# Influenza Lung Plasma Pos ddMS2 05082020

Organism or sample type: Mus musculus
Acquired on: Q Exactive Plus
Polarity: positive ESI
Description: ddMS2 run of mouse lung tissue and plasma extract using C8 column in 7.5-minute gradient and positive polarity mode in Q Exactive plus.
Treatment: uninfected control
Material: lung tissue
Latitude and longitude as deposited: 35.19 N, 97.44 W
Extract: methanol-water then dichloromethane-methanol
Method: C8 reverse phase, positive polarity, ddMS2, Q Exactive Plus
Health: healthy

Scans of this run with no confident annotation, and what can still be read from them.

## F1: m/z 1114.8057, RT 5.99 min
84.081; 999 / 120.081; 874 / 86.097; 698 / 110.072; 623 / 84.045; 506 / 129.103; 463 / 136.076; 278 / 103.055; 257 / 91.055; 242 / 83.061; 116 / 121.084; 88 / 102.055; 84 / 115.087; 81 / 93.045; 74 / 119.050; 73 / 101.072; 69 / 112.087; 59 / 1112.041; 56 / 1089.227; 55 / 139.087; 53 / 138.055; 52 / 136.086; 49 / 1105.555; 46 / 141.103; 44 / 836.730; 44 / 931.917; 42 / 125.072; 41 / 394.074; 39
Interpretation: Small ions: 136.076 C8H10NO+, 120.081 C8H10N+, 115.087 C5H11N2O+, 112.087 C5H10N3+, 110.072 C5H8N3+, 103.055 C8H7+, 102.055 C4H8NO2+, 101.072 C4H9N2O+, 93.045 C5H5N2+, 91.055 C7H7+, 86.097 C5H12N+, 84.081 C5H10N+, 84.045 C4H6NO+, 83.061 C4H7N2+. Commonly read as 136.076 (tyrosine immonium), 120.081 (phenylalanine immonium), 110.072 (histidine immonium), though other structures fit.

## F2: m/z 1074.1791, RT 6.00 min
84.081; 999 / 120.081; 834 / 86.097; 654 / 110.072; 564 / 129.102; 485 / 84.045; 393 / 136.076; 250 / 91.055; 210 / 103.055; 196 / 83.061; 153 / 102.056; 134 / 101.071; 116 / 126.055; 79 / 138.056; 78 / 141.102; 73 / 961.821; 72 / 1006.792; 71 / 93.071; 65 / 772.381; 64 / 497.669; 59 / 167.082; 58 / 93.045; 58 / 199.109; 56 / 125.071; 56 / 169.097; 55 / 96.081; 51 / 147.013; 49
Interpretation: Small ions: 167.082 C8H11N2O2+, 138.056 C7H8NO2+, 136.076 C8H10NO+, 125.071 C6H9N2O+, 120.081 C8H10N+, 110.072 C5H8N3+, 103.055 C8H7+, 102.056 C4H8NO2+, 101.071 C4H9N2O+, 96.081 C6H10N+, 93.071 C7H9+, 93.045 C5H5N2+, 91.055 C7H7+, 86.097 C5H12N+, 84.081 C5H10N+, 84.045 C4H6NO+, 83.061 C4H7N2+. Commonly read as 136.076 (tyrosine immonium), 120.081 (phenylalanine immonium), 110.072 (histidine immonium), though other structures fit.

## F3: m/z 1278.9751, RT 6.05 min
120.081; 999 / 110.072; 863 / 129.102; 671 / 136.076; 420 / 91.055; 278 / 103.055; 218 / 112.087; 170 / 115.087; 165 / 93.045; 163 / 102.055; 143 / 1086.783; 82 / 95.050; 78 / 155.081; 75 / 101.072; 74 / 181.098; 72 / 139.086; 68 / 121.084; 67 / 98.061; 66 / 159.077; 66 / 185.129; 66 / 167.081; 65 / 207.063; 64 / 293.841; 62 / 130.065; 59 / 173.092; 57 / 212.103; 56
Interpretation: Small ions: 173.092 C7H13N2O3+, 159.077 C6H11N2O3+, 130.065 C9H8N+, 120.081 C8H10N+, 115.087 C5H11N2O+, 112.087 C5H10N3+, 110.072 C5H8N3+, 103.055 C8H7+, 102.055 C4H8NO2+, 101.072 C4H9N2O+, 98.061 C5H8NO+, 95.050 C6H7O+, 93.045 C5H5N2+, 91.055 C7H7+. Commonly read as 120.081 (phenylalanine immonium), 110.072 (histidine immonium), 91.055 (benzyl or tropylium), though other structures fit.
